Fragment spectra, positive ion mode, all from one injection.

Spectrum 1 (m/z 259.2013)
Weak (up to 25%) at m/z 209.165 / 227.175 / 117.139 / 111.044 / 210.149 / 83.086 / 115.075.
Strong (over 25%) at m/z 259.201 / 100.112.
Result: Low-mass fragments fit 117.139 C6H17N2+, 100.112 C6H14N+. No formula scored well. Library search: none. Observed at 3.2 min.

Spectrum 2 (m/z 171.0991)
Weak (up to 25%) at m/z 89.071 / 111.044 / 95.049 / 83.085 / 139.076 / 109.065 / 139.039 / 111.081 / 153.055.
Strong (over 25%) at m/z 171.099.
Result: Low-mass fragments fit 111.044 C6H7O2+, 95.049 C6H7O+. No formula scored well. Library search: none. Observed at 3.2 min.

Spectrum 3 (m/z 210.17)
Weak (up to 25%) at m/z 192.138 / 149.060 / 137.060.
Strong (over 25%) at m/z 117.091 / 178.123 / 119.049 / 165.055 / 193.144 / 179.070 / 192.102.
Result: No formula scored well. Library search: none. Observed at 3.2 min.

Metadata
Source given for the study: environmental samples
Mass spectrometer: Q Exactive
Preparation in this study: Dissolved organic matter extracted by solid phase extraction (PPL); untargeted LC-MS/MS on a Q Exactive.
This injection: extract: solid phase extraction PPL; setting: coral reef incubation experiment; material: coral reef dissolved organic matter (PPL extract)
Study: Coral reef DOM - REACTOME Hawaii 2017
Accession: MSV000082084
